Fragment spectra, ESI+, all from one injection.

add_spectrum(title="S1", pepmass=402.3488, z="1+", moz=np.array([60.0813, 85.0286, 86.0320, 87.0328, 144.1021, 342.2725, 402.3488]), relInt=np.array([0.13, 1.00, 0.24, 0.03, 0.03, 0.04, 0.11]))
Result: Low-mass fragments fit 85.0286 C4H5O2+, 60.0813 C3H10N+. Retention 5.3 min.

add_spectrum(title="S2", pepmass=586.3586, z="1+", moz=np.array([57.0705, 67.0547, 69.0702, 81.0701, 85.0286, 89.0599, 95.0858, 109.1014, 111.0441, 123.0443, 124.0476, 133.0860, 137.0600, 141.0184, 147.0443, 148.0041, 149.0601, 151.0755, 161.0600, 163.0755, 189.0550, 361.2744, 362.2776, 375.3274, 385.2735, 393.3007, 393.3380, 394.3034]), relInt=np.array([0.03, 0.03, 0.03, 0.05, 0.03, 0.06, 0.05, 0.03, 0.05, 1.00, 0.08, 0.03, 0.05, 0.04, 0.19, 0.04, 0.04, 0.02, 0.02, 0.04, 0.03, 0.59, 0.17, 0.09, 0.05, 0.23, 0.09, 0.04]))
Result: Low-mass fragments fit 123.0443 C7H7O2+, 111.0441 C6H7O2+, 89.0599 C4H9O2+. Retention 5.5 min.

add_spectrum(title="S3", pepmass=963.6419, z="1+", moz=np.array([61.0903, 62.0605, 63.9234, 86.0966, 89.0598, 96.9367, 104.1071, 120.0810, 120.1351, 121.0843, 126.0224, 180.2183, 232.0312, 266.1625, 305.7196, 310.3113, 341.1668, 341.3055, 342.3098, 345.3357, 776.8209, 792.3711, 865.4363]), relInt=np.array([0.06, 0.29, 0.06, 0.30, 0.13, 0.07, 0.90, 0.21, 0.07, 0.07, 0.07, 0.07, 0.08, 0.07, 0.07, 0.09, 0.07, 1.00, 0.15, 0.07, 0.08, 0.09, 0.09]), ion=["", "C2H8NO+", "", "C5H12N+", "C4H9O2+", "", "C5H14NO+", "C8H10N+", "", "", "", "", "", "", "", "C20H40NO+", "", "C21H41O3+", "", "", "", "", ""])
Result: Probably LPE 18:0, C23H48NO7P, as [2M+H]+. This ion alone may not settle the call. Retention 5.6 min.

add_spectrum(title="S4", pepmass=623.4166, z="1+", moz=np.array([57.0341, 59.0497, 69.0704, 73.0288, 87.0442, 89.0599, 91.8902, 94.9095, 95.0855, 109.1013, 129.0225, 141.0186, 149.1329, 164.9207, 165.0913, 166.0947, 184.0736, 215.2312, 240.9063, 265.8670, 431.3882, 454.3337]), relInt=np.array([0.05, 0.07, 0.03, 0.05, 0.04, 0.12, 0.05, 0.03, 0.07, 0.05, 0.04, 0.13, 0.07, 0.08, 1.00, 0.09, 0.26, 0.03, 0.04, 0.05, 0.07, 0.04]), ion=["C3H5O+", "C3H7O+", "", "C3H5O2+", "C4H7O2+", "", "", "", "C7H11+", "C8H13+", "", "C6H5O4+", "C11H17+", "", "C10H13O2+", "", "C9H12O4+•", "", "", "", "C29H51O2+", ""])
Result: Ion formula probably C35H59O9+. Retention 5.9 min.

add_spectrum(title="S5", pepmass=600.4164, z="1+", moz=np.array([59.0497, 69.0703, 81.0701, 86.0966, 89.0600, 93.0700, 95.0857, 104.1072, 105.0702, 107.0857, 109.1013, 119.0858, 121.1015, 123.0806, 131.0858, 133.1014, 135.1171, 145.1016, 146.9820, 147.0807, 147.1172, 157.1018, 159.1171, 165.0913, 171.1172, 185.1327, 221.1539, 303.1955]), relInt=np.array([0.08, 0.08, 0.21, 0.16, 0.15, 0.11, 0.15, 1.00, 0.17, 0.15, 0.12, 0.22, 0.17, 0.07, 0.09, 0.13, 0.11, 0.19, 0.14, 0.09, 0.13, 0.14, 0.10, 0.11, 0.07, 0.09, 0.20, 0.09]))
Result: Low-mass fragments fit 171.1172 C13H15+, 165.0913 C10H13O2+, 159.1171 C12H15+, 157.1018 C12H13+, 147.1172 C11H15+, 145.1016 C11H13+, 135.1171 C10H15+, 133.1014 C10H13+, 131.0858 C10H11+, 123.0806 C8H11O+, 121.1015 C9H13+, 119.0858 C9H11+, 109.1013 C8H13+, 107.0857 C8H11+, 105.0702 C8H9+, 104.1072 C5H14NO+, 95.0857 C7H11+, 93.0700 C7H9+, 89.0600 C4H9O2+, 86.0966 C5H12N+, 81.0701 C6H9+, 69.0703 C5H9+, 59.0497 C3H7O+. Retention 6.2 min.

add_spectrum(title="S6", pepmass=536.4080, z="1+", moz=np.array([60.0813, 86.0966, 104.1071, 105.1106, 125.0000, 181.0262, 184.0736, 240.1001, 536.4077]), relInt=np.array([0.07, 0.29, 1.00, 0.02, 0.17, 0.08, 0.21, 0.05, 0.05]), ion=["C3H10N+", "C5H12N+", "C5H14NO+", "", "C2H6O4P+", "C5H10O5P+", "C5H15NO4P+", "C8H19NO5P+", "C28H59NO6P+ (precursor)"])
Result: Probably LPC O-20:1, C28H58NO6P, as [M+H]+. Retention 6.3 min.

add_spectrum(title="S7", pepmass=520.3759, z="1+", moz=np.array([60.0814, 60.8990, 69.0703, 70.0656, 81.0702, 86.0966, 89.0598, 90.9767, 95.0858, 104.1071, 125.0001, 137.0607, 155.0103, 184.0736, 209.0197, 219.1744, 344.4235, 348.3630, 348.4331, 349.3659, 366.3735, 373.2129, 374.2160, 520.3795]), relInt=np.array([0.08, 0.06, 0.12, 0.07, 0.10, 0.14, 0.07, 0.17, 0.15, 0.76, 0.08, 0.07, 0.07, 1.00, 0.06, 0.08, 0.07, 0.47, 0.07, 0.07, 0.25, 0.29, 0.08, 0.08]), ion=["C3H10N+", "", "C5H9+", "C4H8N+", "C6H9+", "C5H12N+", "", "", "C7H11+", "C5H14NO+", "C2H6O4P+", "C8H9O2+", "C3H8O5P+", "C5H15NO4P+", "", "C15H23O+", "", "C24H46N+", "", "", "C24H48NO+", "", "", "C27H55NO6P+ (precursor)"])
Result: Ion formula C27H55NO6P+; adduct and structure open. Retention 6.3 min.

add_spectrum(title="S8", pepmass=564.4380, z="1+", moz=np.array([60.0813, 70.0656, 86.0966, 95.0857, 104.1072, 105.1106, 116.0708, 119.0858, 125.0001, 184.0736, 185.0774, 213.1237, 214.1270, 349.2116]), relInt=np.array([0.07, 0.10, 0.16, 0.02, 1.00, 0.06, 0.06, 0.02, 0.07, 0.21, 0.02, 0.19, 0.02, 0.03]), ion=["C3H10N+", "C4H8N+", "C5H12N+", "", "C5H14NO+", "", "C5H10NO2+", "", "C2H6O4P+", "C5H15NO4P+", "", "", "", ""])
Result: Likely formula C30H62NO6P ([M+H]+, ion C30H63NO6P+). Likely class: Glycerophospholipids. Retention 6.4 min.

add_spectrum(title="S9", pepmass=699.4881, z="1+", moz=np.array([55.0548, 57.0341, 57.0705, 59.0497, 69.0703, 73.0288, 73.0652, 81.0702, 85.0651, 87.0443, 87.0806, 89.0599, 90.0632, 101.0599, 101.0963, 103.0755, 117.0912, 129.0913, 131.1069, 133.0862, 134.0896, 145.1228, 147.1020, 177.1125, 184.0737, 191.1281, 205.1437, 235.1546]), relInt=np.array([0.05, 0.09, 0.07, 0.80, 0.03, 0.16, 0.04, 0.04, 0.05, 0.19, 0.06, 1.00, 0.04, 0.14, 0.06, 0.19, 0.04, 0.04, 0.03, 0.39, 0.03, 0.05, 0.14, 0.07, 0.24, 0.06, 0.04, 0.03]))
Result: Formula candidates: C35H71O13+, score 0.30. Low-mass fragments fit 147.1020 C7H15O3+, 133.0862 C6H13O3+, 103.0755 C5H11O2+, 101.0963 C6H13O+, 101.0599 C5H9O2+, 89.0599 C4H9O2+, 87.0806 C5H11O+, 87.0443 C4H7O2+, 73.0288 C3H5O2+, 59.0497 C3H7O+, 57.0705 C4H9+, 57.0341 C3H5O+, 55.0548 C4H7+. Retention 6.7 min.

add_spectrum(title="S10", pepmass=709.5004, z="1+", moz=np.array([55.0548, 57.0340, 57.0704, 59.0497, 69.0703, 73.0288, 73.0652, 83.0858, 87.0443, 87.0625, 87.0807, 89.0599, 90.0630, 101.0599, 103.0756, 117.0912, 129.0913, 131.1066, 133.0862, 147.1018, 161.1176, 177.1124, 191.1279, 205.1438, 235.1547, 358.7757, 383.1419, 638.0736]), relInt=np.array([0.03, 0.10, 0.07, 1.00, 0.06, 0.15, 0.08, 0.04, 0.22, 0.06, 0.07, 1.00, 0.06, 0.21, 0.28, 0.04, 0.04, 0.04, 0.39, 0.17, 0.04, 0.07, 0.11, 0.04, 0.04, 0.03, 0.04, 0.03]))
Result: Formula candidates: C39H69N2O9+, score 0.43; C37H74O10P+, score 0.09. Low-mass fragments fit 147.1018 C7H15O3+, 133.0862 C6H13O3+, 103.0756 C5H11O2+, 101.0599 C5H9O2+, 89.0599 C4H9O2+, 87.0807 C5H11O+, 87.0443 C4H7O2+, 73.0652 C4H9O+, 73.0288 C3H5O2+, 69.0703 C5H9+, 59.0497 C3H7O+, 57.0704 C4H9+, 57.0340 C3H5O+. Retention 7.1 min.

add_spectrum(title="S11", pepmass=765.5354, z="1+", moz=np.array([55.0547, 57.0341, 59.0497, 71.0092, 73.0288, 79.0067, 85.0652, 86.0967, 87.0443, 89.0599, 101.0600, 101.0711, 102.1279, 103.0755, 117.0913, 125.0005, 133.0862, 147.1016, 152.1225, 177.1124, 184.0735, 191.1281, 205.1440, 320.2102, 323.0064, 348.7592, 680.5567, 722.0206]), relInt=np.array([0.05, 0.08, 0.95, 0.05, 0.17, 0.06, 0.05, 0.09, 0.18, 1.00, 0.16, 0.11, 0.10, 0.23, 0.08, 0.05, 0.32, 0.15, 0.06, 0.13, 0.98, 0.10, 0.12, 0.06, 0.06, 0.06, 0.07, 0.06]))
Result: Low-mass fragments fit 147.1016 C7H15O3+, 133.0862 C6H13O3+, 117.0913 C6H13O2+, 103.0755 C5H11O2+, 102.1279 C6H16N+, 101.0711 C4H9N2O+, 101.0600 C5H9O2+, 89.0599 C4H9O2+, 87.0443 C4H7O2+, 86.0967 C5H12N+, 85.0652 C5H9O+, 73.0288 C3H5O2+, 59.0497 C3H7O+, 57.0341 C3H5O+, 55.0547 C4H7+. Retention 7.3 min.

add_spectrum(title="S12", pepmass=504.5007, z="1+", moz=np.array([50.0085, 63.8999, 88.9973, 89.0599, 95.0859, 103.9987, 123.0809, 133.0861, 141.8615, 151.0967, 152.1000, 196.8339, 217.9967, 234.1657, 327.0553]), relInt=np.array([0.03, 0.03, 0.03, 0.74, 0.03, 0.03, 0.04, 0.13, 0.03, 1.00, 0.05, 0.03, 0.03, 0.03, 0.04]), ion=["", "", "", "", "", "", "", "", "", "C6H15O4+", "", "", "", "", ""])
Result: Likely formula C30H62O4 ([M+NH4]+, ion C30H66NO4+). Retention 7.5 min.
Possible structures for C30H62O4 [M+NH4]+ (probability): 2-[2-(2-tetracosoxyethoxy)ethoxy]ethanol, CCCCCCCCCCCCCCCCCCCCCCCCOCCOCCOCCO 45%; 1-[2-[2-(2-dodecoxyethoxy)ethoxy]ethoxy]dodecane, CCCCCCCCCCCCOCCOCCOCCOCCCCCCCCCCCC 17%; something else 38%

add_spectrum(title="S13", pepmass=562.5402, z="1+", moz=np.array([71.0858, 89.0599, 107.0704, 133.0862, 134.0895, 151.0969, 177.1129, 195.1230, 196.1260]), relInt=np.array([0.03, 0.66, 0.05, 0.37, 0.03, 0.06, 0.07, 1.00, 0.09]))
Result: Low-mass fragments fit 151.0969 C6H15O4+, 133.0862 C6H13O3+, 107.0704 C4H11O3+, 89.0599 C4H9O2+. Retention 7.8 min.

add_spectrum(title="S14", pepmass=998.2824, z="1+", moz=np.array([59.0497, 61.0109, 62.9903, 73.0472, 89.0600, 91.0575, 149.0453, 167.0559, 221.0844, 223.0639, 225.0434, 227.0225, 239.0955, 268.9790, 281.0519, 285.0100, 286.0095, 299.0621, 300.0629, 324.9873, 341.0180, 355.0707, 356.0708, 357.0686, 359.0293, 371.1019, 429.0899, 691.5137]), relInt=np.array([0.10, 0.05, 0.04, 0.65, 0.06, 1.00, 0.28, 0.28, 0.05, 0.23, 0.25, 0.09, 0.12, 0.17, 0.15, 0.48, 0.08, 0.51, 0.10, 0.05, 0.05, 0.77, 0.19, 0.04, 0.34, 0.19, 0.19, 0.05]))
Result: Low-mass fragments fit 89.0600 C4H9O2+, 59.0497 C3H7O+. Retention 8.0 min.

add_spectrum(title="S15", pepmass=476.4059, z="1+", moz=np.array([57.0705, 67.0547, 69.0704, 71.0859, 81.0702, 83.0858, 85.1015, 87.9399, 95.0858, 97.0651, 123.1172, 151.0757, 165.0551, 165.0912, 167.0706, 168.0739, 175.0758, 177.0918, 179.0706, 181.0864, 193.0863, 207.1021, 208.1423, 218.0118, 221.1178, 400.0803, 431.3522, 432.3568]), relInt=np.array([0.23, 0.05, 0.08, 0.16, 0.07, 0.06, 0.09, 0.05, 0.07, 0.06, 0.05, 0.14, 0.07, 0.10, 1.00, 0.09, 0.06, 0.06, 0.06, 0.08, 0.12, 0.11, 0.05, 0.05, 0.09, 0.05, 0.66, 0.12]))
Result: Low-mass fragments fit 167.0706 C9H11O3+, 165.0912 C10H13O2+, 151.0757 C9H11O2+, 123.1172 C9H15+, 97.0651 C6H9O+, 95.0858 C7H11+, 85.1015 C6H13+, 83.0858 C6H11+, 81.0702 C6H9+, 71.0859 C5H11+, 69.0704 C5H9+. Retention 8.0 min.

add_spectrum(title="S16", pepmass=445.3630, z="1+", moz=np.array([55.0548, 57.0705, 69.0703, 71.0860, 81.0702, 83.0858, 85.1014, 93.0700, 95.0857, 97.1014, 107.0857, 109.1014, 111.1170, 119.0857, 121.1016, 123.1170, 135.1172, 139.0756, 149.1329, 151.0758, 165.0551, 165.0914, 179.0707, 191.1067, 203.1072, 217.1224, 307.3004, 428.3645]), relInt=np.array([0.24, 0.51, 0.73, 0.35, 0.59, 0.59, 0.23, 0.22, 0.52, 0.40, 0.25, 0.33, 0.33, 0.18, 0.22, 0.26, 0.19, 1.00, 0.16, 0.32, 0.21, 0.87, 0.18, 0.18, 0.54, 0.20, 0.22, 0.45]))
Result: Formula candidates: C24H49N2O5+, score 0.18. Low-mass fragments fit 165.0914 C10H13O2+, 151.0758 C9H11O2+, 149.1329 C11H17+, 139.0756 C8H11O2+, 135.1172 C10H15+, 123.1170 C9H15+, 121.1016 C9H13+, 119.0857 C9H11+, 111.1170 C8H15+, 109.1014 C8H13+, 107.0857 C8H11+, 97.1014 C7H13+, 95.0857 C7H11+, 93.0700 C7H9+, 85.1014 C6H13+, 83.0858 C6H11+, 81.0702 C6H9+, 71.0860 C5H11+, 69.0703 C5H9+. Retention 8.0 min.

add_spectrum(title="S17", pepmass=518.5152, z="1+", moz=np.array([57.0704, 89.0599, 90.0633, 107.0703, 113.9467, 133.0861, 133.1057, 151.0968, 152.1002, 237.9273, 321.3834, 428.1562]), relInt=np.array([0.02, 0.66, 0.04, 0.03, 0.02, 0.12, 0.02, 1.00, 0.07, 0.02, 0.02, 0.02]), ion=["", "", "", "", "", "", "", "C6H15O4+", "", "", "", ""])
Result: Likely formula C31H64O4 ([M+NH4]+, ion C31H68NO4+). Retention 8.1 min.
Possible structures for C31H64O4 [M+NH4]+ (probability): 2-[2-(2-pentacosoxyethoxy)ethoxy]ethanol, CCCCCCCCCCCCCCCCCCCCCCCCCOCCOCCOCCO 39%; 1-[2-[2-(2-dodecoxyethoxy)ethoxy]ethoxy]tridecane, CCCCCCCCCCCCCOCCOCCOCCOCCCCCCCCCCCC 19%; something else 42%

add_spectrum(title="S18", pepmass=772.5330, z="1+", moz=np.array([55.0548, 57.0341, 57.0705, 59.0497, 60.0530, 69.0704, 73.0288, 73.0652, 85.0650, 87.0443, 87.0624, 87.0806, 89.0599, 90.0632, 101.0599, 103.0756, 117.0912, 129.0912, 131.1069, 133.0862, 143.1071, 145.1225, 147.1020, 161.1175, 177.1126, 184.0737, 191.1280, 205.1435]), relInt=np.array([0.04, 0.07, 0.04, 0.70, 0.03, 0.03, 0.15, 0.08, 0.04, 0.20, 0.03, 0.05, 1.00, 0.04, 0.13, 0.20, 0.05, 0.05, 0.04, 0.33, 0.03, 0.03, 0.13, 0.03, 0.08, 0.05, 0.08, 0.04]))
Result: Low-mass fragments fit 147.1020 C7H15O3+, 133.0862 C6H13O3+, 117.0912 C6H13O2+, 103.0756 C5H11O2+, 101.0599 C5H9O2+, 89.0599 C4H9O2+, 87.0443 C4H7O2+, 73.0652 C4H9O+, 73.0288 C3H5O2+, 59.0497 C3H7O+. Retention 8.2 min.

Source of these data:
Sample origin: Mus musculus
MS platform: Q Exactive
Preparation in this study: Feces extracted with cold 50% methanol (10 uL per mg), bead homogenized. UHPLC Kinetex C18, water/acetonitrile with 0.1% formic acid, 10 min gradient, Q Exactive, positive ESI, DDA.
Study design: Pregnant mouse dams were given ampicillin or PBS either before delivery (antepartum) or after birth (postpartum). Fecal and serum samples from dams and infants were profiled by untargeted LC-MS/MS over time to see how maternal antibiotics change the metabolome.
Method: C18 positive mode DDA Q Exactive
Material: feces
Project: Maternal Infant Mouse Antibiotics
Repository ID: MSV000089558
